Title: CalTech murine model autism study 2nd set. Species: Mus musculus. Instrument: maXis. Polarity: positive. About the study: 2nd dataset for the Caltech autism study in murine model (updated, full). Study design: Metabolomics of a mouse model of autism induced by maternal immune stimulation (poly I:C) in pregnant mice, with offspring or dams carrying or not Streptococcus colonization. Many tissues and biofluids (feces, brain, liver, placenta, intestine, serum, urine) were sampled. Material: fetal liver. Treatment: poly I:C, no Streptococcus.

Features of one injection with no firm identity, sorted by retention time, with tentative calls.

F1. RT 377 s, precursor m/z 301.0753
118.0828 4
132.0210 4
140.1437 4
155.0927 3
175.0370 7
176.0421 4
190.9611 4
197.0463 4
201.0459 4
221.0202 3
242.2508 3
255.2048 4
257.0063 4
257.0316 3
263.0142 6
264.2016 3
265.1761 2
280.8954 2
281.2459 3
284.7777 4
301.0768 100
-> Best ion formula, uncertain: C18H15NaOP+. This ion alone may not settle the call.

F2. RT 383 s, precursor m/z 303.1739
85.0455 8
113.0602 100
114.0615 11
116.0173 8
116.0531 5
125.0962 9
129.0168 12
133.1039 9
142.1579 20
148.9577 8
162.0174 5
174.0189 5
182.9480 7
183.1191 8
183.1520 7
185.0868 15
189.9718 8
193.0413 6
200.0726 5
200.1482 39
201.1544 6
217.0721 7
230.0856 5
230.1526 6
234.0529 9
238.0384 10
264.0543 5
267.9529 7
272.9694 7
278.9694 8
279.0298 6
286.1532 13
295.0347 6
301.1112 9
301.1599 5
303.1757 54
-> By mass alone: 142.1579 C9H20N+, 113.0602 C6H9O2+.

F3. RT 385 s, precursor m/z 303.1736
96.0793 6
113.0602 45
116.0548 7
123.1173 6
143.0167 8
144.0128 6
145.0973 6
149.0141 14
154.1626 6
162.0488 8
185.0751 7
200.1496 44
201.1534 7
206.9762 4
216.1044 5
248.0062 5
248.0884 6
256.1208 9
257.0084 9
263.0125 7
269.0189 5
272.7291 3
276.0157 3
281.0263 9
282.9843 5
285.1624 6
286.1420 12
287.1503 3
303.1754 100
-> Losses from the precursor: H2O to 285.1624. By mass alone: 123.1173 C9H15+, 113.0602 C6H9O2+.

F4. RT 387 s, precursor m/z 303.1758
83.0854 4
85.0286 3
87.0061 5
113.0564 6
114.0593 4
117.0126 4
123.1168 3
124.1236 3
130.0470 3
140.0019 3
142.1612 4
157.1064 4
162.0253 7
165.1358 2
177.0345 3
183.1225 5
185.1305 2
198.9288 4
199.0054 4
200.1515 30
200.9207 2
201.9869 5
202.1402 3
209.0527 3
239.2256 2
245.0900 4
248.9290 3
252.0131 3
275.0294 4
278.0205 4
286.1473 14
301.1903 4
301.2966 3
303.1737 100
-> Losses from the precursor: NH3 to 286.1473. By mass alone: 123.1168 C9H15+, 85.0286 C4H5O2+, 83.0854 C6H11+. Candidate ion formulas, none certain: C14H27N2O3S+ (score 0.17, explains 42%).

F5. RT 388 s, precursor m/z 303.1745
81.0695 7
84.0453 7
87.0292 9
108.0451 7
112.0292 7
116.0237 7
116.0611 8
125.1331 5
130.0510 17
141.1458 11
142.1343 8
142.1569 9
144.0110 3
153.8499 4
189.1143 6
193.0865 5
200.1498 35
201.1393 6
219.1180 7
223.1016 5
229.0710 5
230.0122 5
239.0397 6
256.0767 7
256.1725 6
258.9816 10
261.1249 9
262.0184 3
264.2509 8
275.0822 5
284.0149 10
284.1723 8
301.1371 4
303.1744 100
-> By mass alone: 125.1331 C9H17+, 84.0453 C4H6NO+, 81.0695 C6H9+.

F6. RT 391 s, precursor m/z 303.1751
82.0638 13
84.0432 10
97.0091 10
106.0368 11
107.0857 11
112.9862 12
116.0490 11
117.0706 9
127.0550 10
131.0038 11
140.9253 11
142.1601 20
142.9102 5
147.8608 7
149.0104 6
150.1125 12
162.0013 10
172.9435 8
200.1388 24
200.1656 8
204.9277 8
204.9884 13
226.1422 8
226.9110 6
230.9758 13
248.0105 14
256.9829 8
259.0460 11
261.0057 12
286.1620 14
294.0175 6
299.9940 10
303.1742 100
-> By mass alone: 150.1125 C6H16NO3+, 127.0550 C10H7+, 117.0706 C9H9+, 107.0857 C8H11+.

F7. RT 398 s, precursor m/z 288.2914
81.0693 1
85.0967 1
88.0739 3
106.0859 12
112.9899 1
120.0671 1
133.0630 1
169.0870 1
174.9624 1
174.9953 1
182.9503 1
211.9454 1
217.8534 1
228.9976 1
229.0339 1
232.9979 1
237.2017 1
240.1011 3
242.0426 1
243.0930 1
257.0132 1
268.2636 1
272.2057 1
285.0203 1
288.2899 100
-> Best ion formula, uncertain: C17H38NO2+. A better scan would help confirm this. Estimated probability 0.84.
Peak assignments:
- 81.0693 = C6H9+
- 106.0859 = C4H12NO2+ loss of C13H26
- 288.2899 = C17H38NO2+ (precursor)
Possible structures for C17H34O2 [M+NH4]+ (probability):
- Methyl hexadecanoate, CCCCCCCCCCCCCCCC(=O)OC 30%
- FA 17:0, CCCCCCCCCCCCCCCCC(=O)O 5%
- something else 65%

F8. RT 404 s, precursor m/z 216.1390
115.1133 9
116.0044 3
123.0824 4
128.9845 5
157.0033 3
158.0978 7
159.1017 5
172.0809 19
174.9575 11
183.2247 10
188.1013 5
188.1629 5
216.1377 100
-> Best ion formula, uncertain: C14H18NO+.

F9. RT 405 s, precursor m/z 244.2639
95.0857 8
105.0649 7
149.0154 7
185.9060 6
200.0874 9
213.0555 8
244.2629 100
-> Best ion formula, uncertain: C15H34NO+.

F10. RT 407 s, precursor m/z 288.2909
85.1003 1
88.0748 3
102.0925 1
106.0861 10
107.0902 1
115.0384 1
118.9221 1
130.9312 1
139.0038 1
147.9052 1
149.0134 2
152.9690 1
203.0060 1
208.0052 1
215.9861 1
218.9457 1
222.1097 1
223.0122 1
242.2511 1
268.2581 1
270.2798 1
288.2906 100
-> Likely formula C17H37NO2 ([M+H]+, ion C17H38NO2+). Estimated probability 0.80.
Peak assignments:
- 85.1003 = C6H13+
- 88.0748 = C4H10NO+
- 106.0861 = C4H12NO2+ loss of C13H26
- 270.2798 = C17H36NO+ loss of H2O
- 288.2906 = C17H38NO2+ (precursor)
Possible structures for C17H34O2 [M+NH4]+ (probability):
- FA 17:0, CCCCCCCCCCCCCCCCC(=O)O 10%
- Methyl hexadecanoate, CCCCCCCCCCCCCCCC(=O)OC 9%
- something else 81%

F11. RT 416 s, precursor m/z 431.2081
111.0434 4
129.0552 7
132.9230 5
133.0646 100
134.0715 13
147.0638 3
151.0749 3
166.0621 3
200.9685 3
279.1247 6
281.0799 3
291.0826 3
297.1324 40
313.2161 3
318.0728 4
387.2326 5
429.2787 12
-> Best ion formula, uncertain: C24H31O7+. Estimated probability 0.67.
Peak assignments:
- 111.0434 = C6H7O2+
- 129.0552 = C6H9O3+
- 133.0646 = C9H9O+
- 134.0715 = C9H10O+•
- 297.1324 = C15H21O6+ loss of C9H10O

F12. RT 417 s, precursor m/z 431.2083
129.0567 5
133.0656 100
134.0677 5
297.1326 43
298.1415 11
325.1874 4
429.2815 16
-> Likely formula C24H30O7 ([M+H]+, ion C24H31O7+). A better scan would help confirm this. Estimated probability 0.81.
Peak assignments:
- 133.0656 = C9H9O+
- 297.1326 = C15H21O6+ loss of C9H10O
- 298.1415 = C15H22O6+•

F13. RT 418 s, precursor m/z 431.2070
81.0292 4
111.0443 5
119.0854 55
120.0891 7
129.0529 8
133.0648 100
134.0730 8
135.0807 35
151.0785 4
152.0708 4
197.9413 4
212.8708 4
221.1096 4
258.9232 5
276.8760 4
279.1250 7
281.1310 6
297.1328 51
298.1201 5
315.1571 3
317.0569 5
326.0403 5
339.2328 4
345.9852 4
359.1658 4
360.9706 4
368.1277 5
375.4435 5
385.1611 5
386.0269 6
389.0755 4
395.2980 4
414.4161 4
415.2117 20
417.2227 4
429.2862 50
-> Likely formula C24H30O7 ([M+H]+, ion C24H31O7+). Estimated probability 0.87.
Peak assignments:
- 111.0443 = C6H7O2+
- 119.0854 = C9H11+
- 133.0648 = C9H9O+
- 135.0807 = C9H11O+
- 281.1310 = C22H17+ loss of C2H14O7
- 297.1328 = C15H21O6+ loss of C9H10O
- 359.1658 = C24H23O3+ loss of H8O4
Possible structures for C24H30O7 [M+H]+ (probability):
- Cc1ccc(C2OCC3OC(c4ccc(C)c(CO)c4)OC(C(O)CO)C3O2)cc1C (in silico) 6%
- Cc1ccc(C2OCC3OC(c4ccc(CO)c(C)c4)OC(C(O)CO)C3O2)cc1C (in silico) 5%
- something else 89%

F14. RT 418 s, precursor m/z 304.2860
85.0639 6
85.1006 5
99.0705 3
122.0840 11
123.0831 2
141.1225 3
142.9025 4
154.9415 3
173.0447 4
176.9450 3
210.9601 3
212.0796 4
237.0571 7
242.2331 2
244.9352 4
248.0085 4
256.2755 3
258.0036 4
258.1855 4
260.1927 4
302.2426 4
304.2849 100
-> Best ion formula, uncertain: C17H38NO3+. A better scan would help confirm this.

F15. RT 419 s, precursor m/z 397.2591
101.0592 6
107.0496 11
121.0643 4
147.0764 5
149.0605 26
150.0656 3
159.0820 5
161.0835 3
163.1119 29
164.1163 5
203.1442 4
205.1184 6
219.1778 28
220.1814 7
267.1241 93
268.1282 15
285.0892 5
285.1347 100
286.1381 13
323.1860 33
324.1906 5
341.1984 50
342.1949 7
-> [M+H]+ of C22H36O6; a weak lead is CC(C)(C)c1cc(CCC(=O)OCC(CO)(CO)CO)cc(C(C)(C)C)c1O or something close to it. Class: Fatty Acyls. Estimated probability 0.53.
Peak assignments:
- 101.0592 = C5H9O2+
- 107.0496 = C7H7O+
- 149.0605 = C9H9O2+
- 163.1119 = C11H15O+
- 267.1241 = C14H19O5+ loss of C8H18O
- 285.1347 = C14H21O6+ loss of C8H16
- 323.1860 = C18H27O5+ loss of C4H10O
Possible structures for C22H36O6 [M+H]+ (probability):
- CC(C)(C)c1cc(CCC(=O)OCC(CO)(CO)CO)cc(C(C)(C)C)c1O 45%
- something else 55%

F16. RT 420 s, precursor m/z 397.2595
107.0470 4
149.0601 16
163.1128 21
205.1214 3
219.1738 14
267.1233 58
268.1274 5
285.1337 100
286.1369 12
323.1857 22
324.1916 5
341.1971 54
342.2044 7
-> [M+H]+ of C22H36O6; a weak lead is CC(C)(C)c1cc(CCC(=O)OCC(CO)(CO)CO)cc(C(C)(C)C)c1O or something close to it. Class: Fatty Acyls. Estimated probability 0.53.
Peak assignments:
- 149.0601 = C9H9O2+
- 219.1738 = C15H23O+ loss of C7H14O5
- 267.1233 = C14H19O5+ loss of C8H18O
- 285.1337 = C14H21O6+ loss of C8H16
- 323.1857 = C18H27O5+ loss of C4H10O
- 341.1971 = C18H29O6+ loss of C4H8
Possible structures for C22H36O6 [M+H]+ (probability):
- CC(C)(C)c1cc(CCC(=O)OCC(CO)(CO)CO)cc(C(C)(C)C)c1O 45%
- something else 55%
